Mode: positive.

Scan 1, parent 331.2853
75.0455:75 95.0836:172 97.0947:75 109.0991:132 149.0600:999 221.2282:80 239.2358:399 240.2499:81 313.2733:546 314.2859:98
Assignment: Composition C19H39O4+; not identified further. This scan alone may not settle the call. Retention 6.9 min.

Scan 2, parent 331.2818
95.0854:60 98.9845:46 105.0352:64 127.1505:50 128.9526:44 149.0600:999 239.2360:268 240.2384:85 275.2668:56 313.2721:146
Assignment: Composition C19H39O4+; not identified further. This scan alone may not settle the call. Retention 7.0 min.

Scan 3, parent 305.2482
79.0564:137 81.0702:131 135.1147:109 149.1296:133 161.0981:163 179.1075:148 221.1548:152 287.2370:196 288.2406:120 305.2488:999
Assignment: Composition C20H33O2+; not identified further. Retention 7.1 min.

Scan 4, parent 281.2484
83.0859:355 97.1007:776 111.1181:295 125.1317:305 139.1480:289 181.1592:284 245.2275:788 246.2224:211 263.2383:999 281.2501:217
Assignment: Ion C18H33O2+, likely [M+H]+ of C18H32O2; structure open. Likely class: Fatty Acyls. Retention 7.2 min.
Peak assignments: 83.0859 C6H11+ loss of C12H22O2; 97.1007 C7H13+ loss of C11H20O2; 111.1181 C8H15+ loss of C10H18O2; 125.1317 C9H17+ loss of C9H16O2; 139.1480 C10H19+ loss of C8H14O2; 181.1592 C12H21O+ loss of C6H12O; 245.2275 C18H29+ loss of 2 H2O; 263.2383 C18H31O+ loss of H2O; 281.2501 C18H33O2+ precursor

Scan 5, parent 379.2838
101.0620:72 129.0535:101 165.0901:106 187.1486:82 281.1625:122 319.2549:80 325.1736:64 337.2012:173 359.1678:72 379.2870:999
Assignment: Ion formula probably C23H39O4+. This scan alone may not settle the call. Retention 7.2 min.

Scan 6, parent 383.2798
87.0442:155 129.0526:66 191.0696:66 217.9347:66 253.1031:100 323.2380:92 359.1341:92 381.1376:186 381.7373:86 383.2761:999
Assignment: Ion formula probably C22H39O5+. This scan alone may not settle the call. Retention 7.2 min.

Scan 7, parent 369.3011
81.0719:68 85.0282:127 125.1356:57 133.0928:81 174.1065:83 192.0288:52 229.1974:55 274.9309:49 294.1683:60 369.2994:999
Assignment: Ion formula probably C22H41O4+. Retention 7.2 min.

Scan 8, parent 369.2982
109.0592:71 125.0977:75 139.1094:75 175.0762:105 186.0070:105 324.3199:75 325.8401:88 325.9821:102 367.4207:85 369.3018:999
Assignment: Ion formula probably C22H41O4+. This scan alone may not settle the call. Retention 7.2 min.

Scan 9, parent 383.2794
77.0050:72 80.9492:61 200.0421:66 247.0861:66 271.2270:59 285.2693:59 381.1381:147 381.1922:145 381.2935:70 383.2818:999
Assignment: Ion formula probably C22H39O5+. This scan alone may not settle the call. Retention 7.2 min.

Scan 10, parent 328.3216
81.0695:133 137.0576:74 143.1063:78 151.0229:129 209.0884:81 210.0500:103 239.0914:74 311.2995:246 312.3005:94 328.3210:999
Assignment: Ion formula probably C20H42NO2+. Retention 7.3 min.

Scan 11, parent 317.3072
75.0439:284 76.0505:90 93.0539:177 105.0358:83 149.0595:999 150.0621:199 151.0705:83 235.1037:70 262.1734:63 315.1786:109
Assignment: Composition C19H41O3+; not identified further. This scan alone may not settle the call. Retention 7.4 min.

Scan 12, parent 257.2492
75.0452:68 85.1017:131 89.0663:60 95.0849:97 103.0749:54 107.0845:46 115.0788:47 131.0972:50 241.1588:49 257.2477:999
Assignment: Ion formula probably C16H33O2+. Retention 7.5 min.

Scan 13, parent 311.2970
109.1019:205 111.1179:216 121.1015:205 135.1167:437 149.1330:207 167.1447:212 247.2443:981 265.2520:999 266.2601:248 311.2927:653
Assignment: Ion C20H39O2+, likely [M+H]+ of C20H38O2; structure open. This scan alone may not settle the call. Retention 7.5 min.
Peak assignments: 109.1019 C8H13+; 111.1179 C8H15+; 121.1015 C9H13+ loss of C11H26O2; 135.1167 C10H15+ loss of C10H24O2; 149.1330 C11H17+ loss of C9H22O2; 265.2520 C18H33O+ loss of C2H6O; 311.2927 C20H39O2+ precursor

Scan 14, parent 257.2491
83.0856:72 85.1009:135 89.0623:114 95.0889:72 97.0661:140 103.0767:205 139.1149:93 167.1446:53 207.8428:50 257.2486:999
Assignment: Composition C16H33O2+; not identified further. Retention 7.5 min.

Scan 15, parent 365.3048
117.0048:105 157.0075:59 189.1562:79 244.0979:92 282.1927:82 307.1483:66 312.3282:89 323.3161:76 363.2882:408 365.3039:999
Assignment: Ion formula probably C23H41O3+. This scan alone may not settle the call. Retention 7.5 min.

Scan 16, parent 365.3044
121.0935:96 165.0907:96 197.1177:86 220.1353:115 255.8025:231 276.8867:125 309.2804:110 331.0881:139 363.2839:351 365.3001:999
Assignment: Ion formula probably C23H41O3+. This scan alone may not settle the call. Retention 7.5 min.

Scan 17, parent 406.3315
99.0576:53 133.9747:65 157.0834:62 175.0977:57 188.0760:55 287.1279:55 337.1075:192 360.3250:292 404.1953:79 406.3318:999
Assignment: Ion formula probably C25H44NO3+. Retention 7.6 min.

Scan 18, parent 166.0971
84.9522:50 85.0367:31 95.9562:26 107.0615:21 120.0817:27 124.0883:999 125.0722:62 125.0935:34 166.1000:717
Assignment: Formula candidates: C8H12N3O+ (score 0.56, explains 68%). Top candidate: [M+H]+ of C8H11N3O. Fragments with one fitting formula: 125.0722 C6H9N2O+. Retention 7.6 min.

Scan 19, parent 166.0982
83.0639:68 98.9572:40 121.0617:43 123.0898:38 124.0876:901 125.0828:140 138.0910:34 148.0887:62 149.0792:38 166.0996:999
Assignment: Formula candidates: C8H12N3O+ (score 0.77, explains 50%). Top candidate: [M+H]+ of C8H11N3O. Mass differences fit C2H2O to 124.0876. Retention 7.6 min.

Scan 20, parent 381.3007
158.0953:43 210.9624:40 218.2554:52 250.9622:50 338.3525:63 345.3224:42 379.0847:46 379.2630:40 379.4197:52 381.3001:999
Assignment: Ion formula probably C23H41O4+. This scan alone may not settle the call. Retention 7.7 min.

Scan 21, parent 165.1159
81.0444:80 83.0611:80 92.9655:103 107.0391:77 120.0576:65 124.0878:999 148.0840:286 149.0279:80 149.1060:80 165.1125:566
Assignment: Fragments with one fitting formula: 83.0611 C4H7N2+. Retention 7.7 min.

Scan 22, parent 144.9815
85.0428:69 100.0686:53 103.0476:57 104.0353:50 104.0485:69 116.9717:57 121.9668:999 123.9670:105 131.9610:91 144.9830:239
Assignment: Ion formula probably C2H7ClO3P+. This scan alone may not settle the call. Some main peaks are unassigned, so the spectrum may be mixed. Retention 7.8 min.

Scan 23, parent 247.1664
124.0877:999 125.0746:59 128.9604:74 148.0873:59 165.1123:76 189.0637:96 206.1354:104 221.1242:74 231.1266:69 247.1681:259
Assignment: Composition C12H19N6+; not identified further. This scan alone may not settle the call. Retention 7.8 min.
Peak assignments: 124.0877 C6H10N3+ loss of C6H9N3; 148.0873 C8H10N3+ loss of C4H9N3; 165.1123 C8H13N4+ loss of C4H6N2; 247.1681 C12H19N6+ precursor

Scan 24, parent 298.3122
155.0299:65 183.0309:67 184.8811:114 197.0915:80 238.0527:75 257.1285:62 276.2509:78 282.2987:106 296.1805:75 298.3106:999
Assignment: Composition C19H40NO+; not identified further. This scan alone may not settle the call. Retention 7.8 min.

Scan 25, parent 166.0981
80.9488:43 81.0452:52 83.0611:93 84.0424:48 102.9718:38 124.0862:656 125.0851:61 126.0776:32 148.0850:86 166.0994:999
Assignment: Formula candidates: C8H12N3O+ (score 0.88, explains 43%). Top candidate: [M+H]+ of C8H11N3O. If C8H12N3O+: fragment formulas: 124.0862 C6H10N3+, 83.0611 C4H7N2+, 81.0452 C4H5N2+. Retention 7.8 min.

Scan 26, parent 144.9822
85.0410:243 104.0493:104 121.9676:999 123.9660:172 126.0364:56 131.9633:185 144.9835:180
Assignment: Ion formula probably C5H2N2NaS+. This scan alone may not settle the call. Some main peaks are unassigned, so the spectrum may be mixed. Retention 7.9 min.

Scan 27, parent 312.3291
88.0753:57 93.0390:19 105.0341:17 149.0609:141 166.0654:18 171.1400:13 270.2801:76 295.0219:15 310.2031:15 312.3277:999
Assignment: Ion formula probably C20H42NO+. This scan alone may not settle the call. Retention 7.9 min.

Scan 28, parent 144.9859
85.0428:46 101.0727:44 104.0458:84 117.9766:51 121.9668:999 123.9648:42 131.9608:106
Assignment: Ion formula probably C5H2N2NaS+. Some main peaks are unassigned, so the spectrum may be mixed. Retention 7.9 min.

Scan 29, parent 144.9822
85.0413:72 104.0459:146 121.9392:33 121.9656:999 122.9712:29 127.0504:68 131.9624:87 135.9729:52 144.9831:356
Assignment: Likely inorganic or metal-containing ion. Retention 8.0 min.

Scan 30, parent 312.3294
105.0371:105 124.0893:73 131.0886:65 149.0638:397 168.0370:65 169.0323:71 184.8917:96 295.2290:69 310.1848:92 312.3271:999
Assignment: No confident match or formula. Retention 8.2 min.

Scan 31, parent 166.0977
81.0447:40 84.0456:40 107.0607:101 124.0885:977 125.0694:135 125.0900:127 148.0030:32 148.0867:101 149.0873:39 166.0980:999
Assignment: Ion C8H12N3O+, likely [M+H]+ of C8H11N3O; structure open. Retention 8.2 min.

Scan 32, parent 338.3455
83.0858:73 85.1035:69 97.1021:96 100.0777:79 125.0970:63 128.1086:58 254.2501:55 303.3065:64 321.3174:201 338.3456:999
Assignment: Mass differences fit NH3 to 321.3174, H2O + NH3 to 303.3065. Fragments with one fitting formula: 125.0970 C8H13O+, 97.1021 C7H13+, 83.0858 C6H11+. Retention 8.3 min.

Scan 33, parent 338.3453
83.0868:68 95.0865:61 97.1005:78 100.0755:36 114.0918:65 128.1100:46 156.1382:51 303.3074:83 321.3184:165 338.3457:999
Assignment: Mass differences fit NH3 to 321.3184, H2O + NH3 to 303.3074. Fragments with one fitting formula: 97.1005 C7H13+, 95.0865 C7H11+, 83.0868 C6H11+. Retention 8.3 min.

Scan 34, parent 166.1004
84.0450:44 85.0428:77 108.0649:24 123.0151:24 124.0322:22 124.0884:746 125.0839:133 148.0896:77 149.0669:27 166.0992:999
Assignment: Mass differences fit H2O to 148.0896. Retention 8.3 min.

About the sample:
Organism or sample type: Homo sapiens
Acquired on: impact
Preparation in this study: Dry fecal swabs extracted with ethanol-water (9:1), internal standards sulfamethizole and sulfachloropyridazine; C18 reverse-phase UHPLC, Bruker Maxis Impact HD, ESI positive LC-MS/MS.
Clinical group: healthy
Time: day 18
Material: feces
Method: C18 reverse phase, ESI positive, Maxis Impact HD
Extract: ethanol-water (9:1)
Study: Malawi Legume Study
Tags: Stool, metabolomics
